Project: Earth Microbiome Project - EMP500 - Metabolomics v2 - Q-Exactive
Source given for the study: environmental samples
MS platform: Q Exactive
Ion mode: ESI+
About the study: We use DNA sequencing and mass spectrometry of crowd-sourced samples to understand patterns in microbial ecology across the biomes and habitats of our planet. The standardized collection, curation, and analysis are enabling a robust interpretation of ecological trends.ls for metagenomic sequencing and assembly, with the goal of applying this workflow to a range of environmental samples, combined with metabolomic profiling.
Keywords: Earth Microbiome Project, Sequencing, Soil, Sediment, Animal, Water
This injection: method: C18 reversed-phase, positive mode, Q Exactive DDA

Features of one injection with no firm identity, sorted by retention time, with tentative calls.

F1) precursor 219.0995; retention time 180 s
{"ions": [[81.070,27,"C6H9+"],[93.070,19,"C7H9+"],[95.086,16,"C7H11+"],[105.070,37,"C8H9+"],[107.086,19,"C8H11+"],[119.086,16,"C9H11+"],[125.096,29,"C8H13O+ (loss of C3H3NaO2)"],[133.101,100],[145.101,27,"C11H13+ (loss of H3NaO3)"],[147.117,16],[159.117,37],[161.133,20],[201.164,31],[219.100,33,"precursor"]]}
Annotation?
C11H16NaO3+; most likely C11H16O3 as [M+Na]+. No structure assigned. This scan alone may not settle the call.

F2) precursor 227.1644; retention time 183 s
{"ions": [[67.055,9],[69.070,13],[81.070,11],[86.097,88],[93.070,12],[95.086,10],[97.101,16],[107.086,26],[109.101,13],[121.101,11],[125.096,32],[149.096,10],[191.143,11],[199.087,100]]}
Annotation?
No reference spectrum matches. No confident formula. Precursor loses 2 H2O to 191.143. Low-mass fragments fit 125.096 C8H13O+, 109.101 C8H13+, 107.086 C8H11+, 97.101 C7H13+, 95.086 C7H11+, 93.070 C7H9+, 81.070 C6H9+, 69.070 C5H9+, 67.055 C5H7+.

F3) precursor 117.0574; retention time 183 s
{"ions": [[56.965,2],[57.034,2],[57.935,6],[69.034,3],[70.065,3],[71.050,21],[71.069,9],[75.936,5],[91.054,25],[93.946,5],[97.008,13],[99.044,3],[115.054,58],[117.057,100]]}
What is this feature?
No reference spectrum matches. No confident formula.

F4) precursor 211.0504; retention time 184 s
{"ions": [[81.034,12],[81.070,9],[107.086,8],[113.023,11],[119.086,9],[147.117,8],[151.076,12],[155.061,100,"C10H7N2+ (loss of C2O2)"],[156.044,12,"C10H6NO+ (loss of C2HNO)"],[175.112,7],[183.055,67,"C11H7N2O+ (loss of CO)"],[193.087,17],[193.123,13],[201.066,8]]}
Identity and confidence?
C12H7N2O2+; most likely C12H6N2O2 as [M+H]+. No structure assigned.
Possible structures (probability): Phanquinone, O=C1C(=O)c2ncccc2-c2cccnc21 as [M+H]+ 19%; 1-hydroxy-9H-pyrido[3,4-b]indole-3-carboxylic acid, O=C(O)c1cc2c([nH]c3ccccc32)c(O)n1 as [M+H-H2O]+ 10%; something else 71%

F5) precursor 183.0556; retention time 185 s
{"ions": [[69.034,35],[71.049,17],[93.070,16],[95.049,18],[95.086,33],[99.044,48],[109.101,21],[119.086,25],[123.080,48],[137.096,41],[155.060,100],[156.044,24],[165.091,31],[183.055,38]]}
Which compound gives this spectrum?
Tentative composition C11H7N2O+. Possibly formed in the source.

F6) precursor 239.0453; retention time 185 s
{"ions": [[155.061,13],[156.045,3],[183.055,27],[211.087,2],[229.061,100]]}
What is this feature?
Tentative composition C13H7N2O3+. Some main peaks are unassigned, so the spectrum may be mixed.

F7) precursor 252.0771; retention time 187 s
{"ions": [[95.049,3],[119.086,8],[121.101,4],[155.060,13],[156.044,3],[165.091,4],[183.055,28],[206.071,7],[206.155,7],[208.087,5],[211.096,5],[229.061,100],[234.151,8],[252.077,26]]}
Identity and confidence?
Tentative composition C14H10N3O2+. This ion alone may not settle the call. Some main peaks are unassigned, so the spectrum may be mixed.

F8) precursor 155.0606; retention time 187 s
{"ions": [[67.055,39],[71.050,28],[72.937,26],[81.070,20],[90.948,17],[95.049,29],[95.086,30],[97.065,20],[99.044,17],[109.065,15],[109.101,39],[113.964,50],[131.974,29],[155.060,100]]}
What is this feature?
Tentative composition C10H7N2+. Possibly formed in the source. Some main peaks are unassigned, so the spectrum may be mixed.

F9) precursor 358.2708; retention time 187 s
{"ions": [[86.097,100,"C5H12N+"],[97.040,7,"C4H5N2O+"],[132.102,10,"C6H14NO2+"],[197.129,10,"C10H17N2O2+"],[199.181,34,"C11H23N2O+"],[209.117,9],[211.087,9],[227.175,12,"C12H23N2O2+"],[239.082,19],[241.061,15],[265.061,15],[283.072,49],[312.216,10],[340.214,9]]}
Best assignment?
C18H36N3O4+; most likely C18H35N3O4 as [M+H]+. No structure assigned. This scan alone may not settle the call.
Possible structures for C18H35N3O4 [M+H]+ (probability): Leu-leu-leu, CC(C)CC(N)C(=O)NC(CC(C)C)C(=O)NC(CC(C)C)C(=O)O 10%; Ile-Ile-Ile, CCC(C)C(N)C(=O)NC(C(=O)NC(C(=O)O)C(C)CC)C(C)CC 3%; something else 87%

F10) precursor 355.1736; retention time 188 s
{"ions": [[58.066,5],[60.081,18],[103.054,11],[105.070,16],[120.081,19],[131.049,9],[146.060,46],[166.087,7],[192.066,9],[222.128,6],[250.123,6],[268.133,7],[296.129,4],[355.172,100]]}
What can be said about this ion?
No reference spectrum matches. No confident formula. Low-mass fragments fit 166.087 C9H12NO2+, 120.081 C8H10N+, 105.070 C8H9+, 103.054 C8H7+, 60.081 C3H10N+. Possible markers: 120.081 (phenylalanine immonium).

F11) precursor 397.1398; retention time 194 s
{"ions": [[113.060,7,"C6H9O2+"],[182.084,37,"C12H10N2+•"],[235.086,8,"C15H11N2O+"],[263.082,43,"C16H11N2O2+"],[295.108,8,"C17H15N2O3+"],[333.124,6,"C20H17N2O3+ (loss of CH2O2 + H2O)"],[337.121,7],[337.154,6],[347.141,7],[365.112,23],[365.151,28],[379.125,10],[379.169,15],[397.139,100,"precursor"]]}
Identity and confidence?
C21H21N2O6+; most likely C21H20N2O6 as [M+H]+. No structure assigned.
Possible structures for C21H20N2O6 [M+H]+ (probability): COC(=O)C1=COC(C(=O)O)C(CO)C1Cc1nccc2c1[nH]c1ccccc12 (in silico) 13%; COC(=O)C1=COC(C)C(C(=O)O)C1C(O)c1nccc2c1[nH]c1ccccc12 (in silico) 3%; something else 84%

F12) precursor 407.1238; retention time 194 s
{"ions": [[86.097,26],[120.081,23,"C8H10N+"],[143.118,12],[146.117,18],[170.137,10],[233.132,13,"C18H17+"],[234.135,13],[285.102,17,"C19H13N2O+"],[301.098,11,"C19H13N2O2+"],[329.093,15,"C20H13N2O3+ (loss of C2H6O3)"],[357.087,100,"C21H13N2O4+ (loss of CH6O2)"],[375.098,71,"C21H15N2O5+ (loss of CH4O)"],[389.114,74,"C22H17N2O5+ (loss of H2O)"],[407.123,33,"precursor"]]}
What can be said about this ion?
C22H19N2O6+; most likely C22H18N2O6 as [M+H]+. No structure assigned.

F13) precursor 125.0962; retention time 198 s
{"ions": [[55.018,16,"C3H3O+ (loss of C5H10)"],[55.055,70,"C4H7+ (loss of C4H6O)"],[67.055,14,"C5H7+ (loss of C3H6O)"],[69.034,17,"C4H5O+ (loss of C4H8)"],[69.070,22,"C5H9+ (loss of C3H4O)"],[79.055,32,"C6H7+ (loss of C2H6O)"],[81.070,37,"C6H9+ (loss of C2H4O)"],[83.049,20,"C5H7O+ (loss of C3H6)"],[83.086,8,"C6H11+ (loss of C2H2O)"],[91.054,5,"C7H7+ (loss of CH6O)"],[97.065,15,"C6H9O+ (loss of C2H4)"],[97.101,31,"C7H13+ (loss of CO)"],[107.086,29,"C8H11+ (loss of H2O)"],[125.096,100,"precursor"]]}
Best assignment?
C8H13O+; most likely C8H12O as [M+H]+. No structure assigned.

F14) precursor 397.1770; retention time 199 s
{"ions": [[182.084,14,"C12H10N2+•"],[235.087,4],[235.123,5,"C16H15N2+"],[263.082,10,"C16H11N2O2+"],[263.118,6,"C17H15N2O+"],[267.113,4,"C16H15N2O2+"],[277.134,4],[305.129,14,"C19H17N2O2+ (loss of C3H8O3)"],[333.123,5,"C20H17N2O3+ (loss of C2H8O2)"],[337.118,3],[337.155,17,"C20H21N2O3+ (loss of C2H4O2)"],[365.150,100,"C21H21N2O4+ (loss of CH4O)"],[379.168,8],[397.177,81,"precursor"]]}
Identity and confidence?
Tentative composition C22H25N2O5+.

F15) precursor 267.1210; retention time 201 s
{"ions": [[71.050,3,"C4H7O+"],[81.070,4,"C6H9+"],[85.065,4,"C5H9O+"],[95.086,3,"C7H11+"],[97.065,4,"C6H9O+"],[109.101,3,"C8H13+"],[163.112,4,"C11H15O+"],[181.122,12,"C11H17O2+ (loss of CH3NaO3)"],[193.085,3],[209.079,18,"C9H14NaO4+ (loss of C3H6O)"],[239.082,20],[249.110,4,"C12H18NaO4+ (loss of H2O)"],[249.185,3],[267.120,100,"precursor"]]}
What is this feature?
Tentative composition C12H20NaO5+. This scan alone may not settle the call.
